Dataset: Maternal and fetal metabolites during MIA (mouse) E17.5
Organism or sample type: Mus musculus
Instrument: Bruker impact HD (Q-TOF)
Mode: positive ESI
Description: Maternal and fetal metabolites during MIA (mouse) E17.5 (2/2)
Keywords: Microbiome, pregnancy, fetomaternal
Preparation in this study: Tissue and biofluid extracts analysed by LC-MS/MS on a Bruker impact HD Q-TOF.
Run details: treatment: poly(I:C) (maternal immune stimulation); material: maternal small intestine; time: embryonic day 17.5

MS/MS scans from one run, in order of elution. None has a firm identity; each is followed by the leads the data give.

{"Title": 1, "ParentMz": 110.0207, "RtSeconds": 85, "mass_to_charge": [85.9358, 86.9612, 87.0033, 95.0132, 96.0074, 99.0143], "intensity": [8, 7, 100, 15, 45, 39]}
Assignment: No confident formula. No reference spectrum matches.

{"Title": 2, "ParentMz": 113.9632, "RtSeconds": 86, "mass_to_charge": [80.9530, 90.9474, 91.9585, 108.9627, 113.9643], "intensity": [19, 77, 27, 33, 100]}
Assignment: Likely inorganic or metal-containing ion. (p = 0.65)

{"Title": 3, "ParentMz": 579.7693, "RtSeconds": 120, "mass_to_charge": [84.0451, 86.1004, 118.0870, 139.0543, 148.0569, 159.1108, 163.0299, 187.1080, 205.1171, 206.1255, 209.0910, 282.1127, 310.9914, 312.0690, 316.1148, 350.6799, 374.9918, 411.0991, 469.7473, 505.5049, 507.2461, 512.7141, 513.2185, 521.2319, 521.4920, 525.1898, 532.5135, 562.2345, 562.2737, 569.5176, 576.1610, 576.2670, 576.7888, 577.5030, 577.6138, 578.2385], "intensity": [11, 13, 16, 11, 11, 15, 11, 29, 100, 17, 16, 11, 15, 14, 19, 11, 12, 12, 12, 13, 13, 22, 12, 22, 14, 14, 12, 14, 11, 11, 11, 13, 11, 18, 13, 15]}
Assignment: Fragments with one fitting formula: 118.0870 C5H12NO2+, 84.0451 C4H6NO+. No confident formula. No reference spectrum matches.

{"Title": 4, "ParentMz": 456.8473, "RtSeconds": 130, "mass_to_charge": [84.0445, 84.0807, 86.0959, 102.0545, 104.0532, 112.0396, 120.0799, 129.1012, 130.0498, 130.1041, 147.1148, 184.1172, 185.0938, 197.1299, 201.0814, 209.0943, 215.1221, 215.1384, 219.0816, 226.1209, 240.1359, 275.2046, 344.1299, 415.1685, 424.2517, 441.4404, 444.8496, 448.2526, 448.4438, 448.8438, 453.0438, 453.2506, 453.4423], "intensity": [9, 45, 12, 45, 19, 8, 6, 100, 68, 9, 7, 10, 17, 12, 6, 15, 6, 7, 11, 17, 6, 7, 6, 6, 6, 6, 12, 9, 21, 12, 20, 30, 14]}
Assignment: Fragments with one fitting formula: 130.0498 C5H8NO3+, 112.0396 C5H6NO2+, 102.0545 C4H8NO2+, 86.0959 C5H12N+, 84.0807 C5H10N+, 84.0445 C4H6NO+. Commonly read as 84.0807 (lysine or pipecolate immonium), though other structures fit. No confident formula. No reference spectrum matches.

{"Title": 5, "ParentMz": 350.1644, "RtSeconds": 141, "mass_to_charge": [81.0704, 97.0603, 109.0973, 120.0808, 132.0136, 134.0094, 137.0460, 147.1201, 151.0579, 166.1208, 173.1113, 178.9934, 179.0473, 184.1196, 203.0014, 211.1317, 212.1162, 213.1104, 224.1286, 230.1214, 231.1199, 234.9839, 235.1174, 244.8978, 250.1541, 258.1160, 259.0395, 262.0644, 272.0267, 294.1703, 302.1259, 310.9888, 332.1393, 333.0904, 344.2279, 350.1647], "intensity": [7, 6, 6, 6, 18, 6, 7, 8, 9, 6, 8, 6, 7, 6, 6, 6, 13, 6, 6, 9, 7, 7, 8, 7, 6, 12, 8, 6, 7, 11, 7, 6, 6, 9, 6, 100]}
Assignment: Fragments with one fitting formula: 137.0460 C5H5N4O+, 120.0808 C8H10N+, 81.0704 C6H9+. Commonly read as 120.0808 (phenylalanine immonium), though other structures fit. No confident formula. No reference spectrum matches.

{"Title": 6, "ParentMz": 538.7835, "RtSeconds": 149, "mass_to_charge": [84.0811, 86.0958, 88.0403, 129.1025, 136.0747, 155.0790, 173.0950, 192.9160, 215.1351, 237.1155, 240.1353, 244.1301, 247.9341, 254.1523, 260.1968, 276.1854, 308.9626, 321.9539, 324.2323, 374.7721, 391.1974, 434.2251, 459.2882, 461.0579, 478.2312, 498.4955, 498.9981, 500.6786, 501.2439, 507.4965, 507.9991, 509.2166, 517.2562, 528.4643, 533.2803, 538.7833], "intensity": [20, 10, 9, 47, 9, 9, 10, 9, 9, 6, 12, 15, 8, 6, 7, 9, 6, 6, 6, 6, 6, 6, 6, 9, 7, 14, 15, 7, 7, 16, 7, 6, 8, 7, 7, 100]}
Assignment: Fragments with one fitting formula: 129.1025 C6H13N2O+, 86.0958 C5H12N+, 84.0811 C5H10N+. Commonly read as 86.0958 (leucine or isoleucine immonium), 84.0811 (lysine or pipecolate immonium), though other structures fit. No confident formula. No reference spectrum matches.

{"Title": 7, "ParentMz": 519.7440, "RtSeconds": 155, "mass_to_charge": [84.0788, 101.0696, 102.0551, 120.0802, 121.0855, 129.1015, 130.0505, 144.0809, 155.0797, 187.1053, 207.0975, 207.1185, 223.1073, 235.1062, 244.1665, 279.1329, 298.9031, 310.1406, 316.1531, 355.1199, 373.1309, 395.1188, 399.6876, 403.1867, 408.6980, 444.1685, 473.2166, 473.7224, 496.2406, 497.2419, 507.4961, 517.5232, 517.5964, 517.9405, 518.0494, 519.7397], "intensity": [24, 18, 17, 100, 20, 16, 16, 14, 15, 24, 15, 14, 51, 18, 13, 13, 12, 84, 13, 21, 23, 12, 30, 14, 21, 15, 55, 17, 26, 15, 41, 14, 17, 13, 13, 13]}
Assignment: Fragments with one fitting formula: 144.0809 C10H10N+, 130.0505 C5H8NO3+, 120.0802 C8H10N+, 102.0551 C4H8NO2+. Commonly read as 120.0802 (phenylalanine immonium), though other structures fit. No confident formula. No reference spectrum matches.

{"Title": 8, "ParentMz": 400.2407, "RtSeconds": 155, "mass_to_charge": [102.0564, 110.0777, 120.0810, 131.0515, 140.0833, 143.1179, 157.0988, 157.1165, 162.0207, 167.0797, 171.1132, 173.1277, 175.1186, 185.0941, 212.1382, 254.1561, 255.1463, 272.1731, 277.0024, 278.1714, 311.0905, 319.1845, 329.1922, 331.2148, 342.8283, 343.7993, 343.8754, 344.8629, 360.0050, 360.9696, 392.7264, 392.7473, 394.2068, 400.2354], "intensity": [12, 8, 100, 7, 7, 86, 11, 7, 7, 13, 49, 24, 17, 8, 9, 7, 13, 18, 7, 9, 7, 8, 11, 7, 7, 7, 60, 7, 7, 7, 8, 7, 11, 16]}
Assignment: Fragments with one fitting formula: 171.1132 C8H15N2O2+, 143.1179 C7H15N2O+, 120.0810 C8H10N+. Commonly read as 120.0810 (phenylalanine immonium), though other structures fit. No confident formula. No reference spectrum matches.
